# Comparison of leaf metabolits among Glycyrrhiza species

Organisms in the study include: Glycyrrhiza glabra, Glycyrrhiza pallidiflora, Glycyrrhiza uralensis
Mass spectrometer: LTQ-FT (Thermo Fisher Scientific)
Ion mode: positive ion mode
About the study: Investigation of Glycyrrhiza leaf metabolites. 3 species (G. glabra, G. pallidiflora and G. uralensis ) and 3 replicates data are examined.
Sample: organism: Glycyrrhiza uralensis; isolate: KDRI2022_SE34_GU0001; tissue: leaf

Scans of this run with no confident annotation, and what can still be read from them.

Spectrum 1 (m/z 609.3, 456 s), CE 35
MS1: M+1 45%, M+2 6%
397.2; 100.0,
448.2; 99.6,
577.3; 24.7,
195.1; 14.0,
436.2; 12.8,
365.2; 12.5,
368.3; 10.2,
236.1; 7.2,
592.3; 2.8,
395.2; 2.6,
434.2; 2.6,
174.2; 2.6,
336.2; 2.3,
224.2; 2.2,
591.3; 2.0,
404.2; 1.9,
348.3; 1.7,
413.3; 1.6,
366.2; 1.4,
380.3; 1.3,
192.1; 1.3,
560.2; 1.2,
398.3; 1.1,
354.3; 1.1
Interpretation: Ion formula probably C33H41N2O9+. The call may need more than this one scan.
Possible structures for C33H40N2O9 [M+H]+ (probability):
  Reserpine, COC(=O)C1C2CC3c4[nH]c5cc(OC)ccc5c4CCN3CC2CC(OC(=O)c2cc(OC)c(OC)c(OC)c2)C1OC (0.51)
  Methoserpidine, COC(=O)C1C2CC3c4[nH]c5ccc(OC)cc5c4CCN3CC2CC(OC(=O)c2cc(OC)c(OC)c(OC)c2)C1OC (0.06)
  something else (0.43)

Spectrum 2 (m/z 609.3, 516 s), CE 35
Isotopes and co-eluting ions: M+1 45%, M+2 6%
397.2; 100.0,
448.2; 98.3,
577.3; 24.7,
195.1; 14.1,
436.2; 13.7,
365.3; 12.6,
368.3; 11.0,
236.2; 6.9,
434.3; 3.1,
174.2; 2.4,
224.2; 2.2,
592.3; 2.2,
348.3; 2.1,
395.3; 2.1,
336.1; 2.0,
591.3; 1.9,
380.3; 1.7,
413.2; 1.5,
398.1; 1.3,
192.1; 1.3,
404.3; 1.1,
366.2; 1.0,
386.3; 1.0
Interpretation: Ion formula probably C33H41N2O9+. The call may need more than this one scan.
Possible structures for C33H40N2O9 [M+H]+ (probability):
  Reserpine, COC(=O)C1C2CC3c4[nH]c5cc(OC)ccc5c4CCN3CC2CC(OC(=O)c2cc(OC)c(OC)c(OC)c2)C1OC (0.51)
  Methoserpidine, COC(=O)C1C2CC3c4[nH]c5ccc(OC)cc5c4CCN3CC2CC(OC(=O)c2cc(OC)c(OC)c(OC)c2)C1OC (0.06)
  something else (0.43)

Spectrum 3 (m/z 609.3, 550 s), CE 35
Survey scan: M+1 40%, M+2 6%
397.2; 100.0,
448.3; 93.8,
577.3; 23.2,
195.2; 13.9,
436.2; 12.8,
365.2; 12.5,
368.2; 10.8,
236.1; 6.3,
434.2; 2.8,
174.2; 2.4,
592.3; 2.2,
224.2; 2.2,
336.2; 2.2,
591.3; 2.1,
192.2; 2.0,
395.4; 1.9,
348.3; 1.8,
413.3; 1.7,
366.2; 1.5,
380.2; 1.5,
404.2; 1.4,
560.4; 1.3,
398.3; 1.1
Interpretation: [M+H]+ of C33H40N2O9; best candidate, uncertain: Reserpine, COC(=O)C1C2CC3c4[nH]c5cc(OC)ccc5c4CCN3CC2CC(OC(=O)c2cc(OC)c(OC)c(OC)c2)C1OC. The call may need more than this one scan.
Possible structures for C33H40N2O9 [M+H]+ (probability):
  Reserpine, COC(=O)C1C2CC3c4[nH]c5cc(OC)ccc5c4CCN3CC2CC(OC(=O)c2cc(OC)c(OC)c(OC)c2)C1OC (0.52)
  Methoserpidine, COC(=O)C1C2CC3c4[nH]c5ccc(OC)cc5c4CCN3CC2CC(OC(=O)c2cc(OC)c(OC)c(OC)c2)C1OC (0.07)
  something else (0.41)
